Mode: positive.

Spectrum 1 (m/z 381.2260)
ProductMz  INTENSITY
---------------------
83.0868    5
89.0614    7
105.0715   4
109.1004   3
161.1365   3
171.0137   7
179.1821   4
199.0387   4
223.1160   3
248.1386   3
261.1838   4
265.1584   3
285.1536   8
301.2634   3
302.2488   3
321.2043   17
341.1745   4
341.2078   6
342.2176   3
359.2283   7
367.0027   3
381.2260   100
Ion formula probably C19H34NaO6+. This scan alone may not settle the call. RT 6.1 min.

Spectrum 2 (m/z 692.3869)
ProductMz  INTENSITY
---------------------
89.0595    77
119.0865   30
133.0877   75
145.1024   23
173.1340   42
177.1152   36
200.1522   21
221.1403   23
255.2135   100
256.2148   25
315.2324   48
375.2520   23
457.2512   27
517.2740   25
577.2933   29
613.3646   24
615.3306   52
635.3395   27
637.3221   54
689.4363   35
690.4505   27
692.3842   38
Ion formula probably C33H58NO14+. This scan alone may not settle the call. RT 6.1 min.

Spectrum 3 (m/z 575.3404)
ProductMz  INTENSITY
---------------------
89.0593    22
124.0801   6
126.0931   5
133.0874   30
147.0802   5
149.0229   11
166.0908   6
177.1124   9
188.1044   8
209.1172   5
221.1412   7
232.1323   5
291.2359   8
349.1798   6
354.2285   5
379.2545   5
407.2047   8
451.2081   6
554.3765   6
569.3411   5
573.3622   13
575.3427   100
Ion formula probably C29H51O11+. This scan alone may not settle the call. RT 6.1 min.

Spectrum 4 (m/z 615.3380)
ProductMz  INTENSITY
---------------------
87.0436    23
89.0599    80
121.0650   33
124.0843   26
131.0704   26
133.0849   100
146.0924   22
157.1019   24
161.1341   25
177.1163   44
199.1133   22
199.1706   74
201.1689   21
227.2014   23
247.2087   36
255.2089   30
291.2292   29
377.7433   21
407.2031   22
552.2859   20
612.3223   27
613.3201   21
Ion formula probably C31H51O12+. This scan alone may not settle the call. RT 6.1 min.

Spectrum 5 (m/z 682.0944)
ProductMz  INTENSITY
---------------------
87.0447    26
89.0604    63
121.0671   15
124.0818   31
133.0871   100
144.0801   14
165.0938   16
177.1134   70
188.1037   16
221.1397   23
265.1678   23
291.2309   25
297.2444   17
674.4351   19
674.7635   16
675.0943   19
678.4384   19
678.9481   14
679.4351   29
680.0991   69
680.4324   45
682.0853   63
By mass alone: 144.0801 C10H10N+, 89.0604 C4H9O2+, 87.0447 C4H7O2+. Possible markers: 89.0604 (polyethylene glycol unit). RT 6.1 min.

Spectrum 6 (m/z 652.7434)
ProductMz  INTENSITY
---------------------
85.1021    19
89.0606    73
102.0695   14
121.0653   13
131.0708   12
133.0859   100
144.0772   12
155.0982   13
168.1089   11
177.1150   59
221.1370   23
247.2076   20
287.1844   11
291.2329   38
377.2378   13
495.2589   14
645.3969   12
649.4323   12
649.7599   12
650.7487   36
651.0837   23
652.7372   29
By mass alone: 131.0708 C6H11O3+, 121.0653 C8H9O+. RT 6.1 min.

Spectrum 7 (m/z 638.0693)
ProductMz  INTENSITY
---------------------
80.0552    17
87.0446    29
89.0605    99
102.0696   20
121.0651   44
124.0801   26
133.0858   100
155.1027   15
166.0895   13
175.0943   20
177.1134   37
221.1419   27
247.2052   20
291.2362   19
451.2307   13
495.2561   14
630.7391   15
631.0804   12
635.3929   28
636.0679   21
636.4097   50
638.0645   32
By mass alone: 121.0651 C8H9O+, 89.0605 C4H9O2+, 87.0446 C4H7O2+. Possible markers: 89.0605 (polyethylene glycol unit). RT 6.1 min.

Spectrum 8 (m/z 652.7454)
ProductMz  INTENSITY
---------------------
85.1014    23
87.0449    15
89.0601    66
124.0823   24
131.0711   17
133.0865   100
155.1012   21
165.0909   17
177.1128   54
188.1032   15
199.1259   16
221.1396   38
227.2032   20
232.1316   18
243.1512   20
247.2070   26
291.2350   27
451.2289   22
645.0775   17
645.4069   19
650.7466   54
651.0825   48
By mass alone: 89.0601 C4H9O2+, 87.0449 C4H7O2+, 85.1014 C6H13+. Possible markers: 89.0601 (polyethylene glycol unit). RT 6.1 min.

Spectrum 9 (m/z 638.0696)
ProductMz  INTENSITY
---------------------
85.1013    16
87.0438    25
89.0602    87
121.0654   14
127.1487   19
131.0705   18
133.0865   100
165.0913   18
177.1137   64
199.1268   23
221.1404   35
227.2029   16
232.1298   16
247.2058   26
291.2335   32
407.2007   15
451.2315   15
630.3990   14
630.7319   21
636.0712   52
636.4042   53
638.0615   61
By mass alone: 131.0705 C6H11O3+, 127.1487 C9H19+, 121.0654 C8H9O+, 89.0602 C4H9O2+, 87.0438 C4H7O2+, 85.1013 C6H13+. Possible markers: 89.0602 (polyethylene glycol unit). RT 6.1 min.

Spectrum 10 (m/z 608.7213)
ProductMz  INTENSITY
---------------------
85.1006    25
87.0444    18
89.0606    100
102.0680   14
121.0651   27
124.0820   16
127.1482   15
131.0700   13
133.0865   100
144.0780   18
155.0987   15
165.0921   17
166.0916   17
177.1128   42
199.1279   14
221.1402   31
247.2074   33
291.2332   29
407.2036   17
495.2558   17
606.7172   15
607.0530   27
By mass alone: 127.1482 C9H19+, 121.0651 C8H9O+, 87.0444 C4H7O2+, 85.1006 C6H13+. RT 6.2 min.

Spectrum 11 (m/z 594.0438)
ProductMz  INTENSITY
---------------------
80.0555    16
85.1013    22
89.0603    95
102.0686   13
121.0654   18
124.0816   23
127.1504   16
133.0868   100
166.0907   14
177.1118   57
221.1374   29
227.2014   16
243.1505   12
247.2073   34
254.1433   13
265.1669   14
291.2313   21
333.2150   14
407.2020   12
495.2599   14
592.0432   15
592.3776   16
By mass alone: 121.0654 C8H9O+, 89.0603 C4H9O2+, 85.1013 C6H13+. Possible markers: 89.0603 (polyethylene glycol unit). RT 6.2 min.

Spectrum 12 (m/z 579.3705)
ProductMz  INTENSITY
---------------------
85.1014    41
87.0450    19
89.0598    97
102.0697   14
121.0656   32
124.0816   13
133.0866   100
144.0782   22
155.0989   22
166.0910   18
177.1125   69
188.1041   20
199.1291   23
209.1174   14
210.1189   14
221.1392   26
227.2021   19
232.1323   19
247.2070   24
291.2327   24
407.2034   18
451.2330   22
By mass alone: 89.0598 C4H9O2+, 85.1014 C6H13+. Possible markers: 89.0598 (polyethylene glycol unit). RT 6.2 min.

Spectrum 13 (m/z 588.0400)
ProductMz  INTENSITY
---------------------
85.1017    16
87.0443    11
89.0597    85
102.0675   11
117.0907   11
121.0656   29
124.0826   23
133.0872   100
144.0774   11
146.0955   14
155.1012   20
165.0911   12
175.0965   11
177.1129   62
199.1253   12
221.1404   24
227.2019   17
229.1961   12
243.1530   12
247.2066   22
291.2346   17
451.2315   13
By mass alone: 146.0955 C10H12N+, 121.0656 C8H9O+, 89.0597 C4H9O2+, 87.0443 C4H7O2+, 85.1017 C6H13+. Possible markers: 89.0597 (polyethylene glycol unit). RT 6.2 min.

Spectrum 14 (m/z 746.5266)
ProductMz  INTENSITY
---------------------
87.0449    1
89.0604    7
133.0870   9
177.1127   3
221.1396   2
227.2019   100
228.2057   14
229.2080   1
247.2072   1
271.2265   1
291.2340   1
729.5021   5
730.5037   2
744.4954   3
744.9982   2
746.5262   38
Ion formula probably C36H76NO14+. This scan alone may not settle the call. RT 6.2 min.

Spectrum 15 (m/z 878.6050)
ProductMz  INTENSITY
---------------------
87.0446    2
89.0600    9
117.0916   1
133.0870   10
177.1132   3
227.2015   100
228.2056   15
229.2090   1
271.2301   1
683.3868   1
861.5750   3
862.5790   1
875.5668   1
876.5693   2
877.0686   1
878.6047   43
Likely CCCCCCCCCCCC(=O)OCCOCCOCCOCCOCCOCCOCCOCCOCCOCCOCCOCCOCCOCCOCCO or a close isomer (C42H84O17, [M+NH4]+). Likely class: Fatty Acyls. RT 6.2 min.
Chance of each structure for C42H84O17 [M+NH4]+: CCCCCCCCCCCC(=O)OCCOCCOCCOCCOCCOCCOCCOCCOCCOCCOCCOCCOCCOCCOCCO, p=76% | none of these, p=24%
Fragment ions: 878.6047: C42H88NO17+ (precursor) | 227.2015: C14H27O2+ | 89.0600: C4H9O2+

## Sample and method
Sample origin: Homo sapiens
Instrument: maXis
Study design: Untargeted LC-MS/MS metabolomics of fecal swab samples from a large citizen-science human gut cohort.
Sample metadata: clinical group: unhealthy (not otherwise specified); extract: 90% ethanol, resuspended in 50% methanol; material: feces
Data set: AmericanGut3K dataset
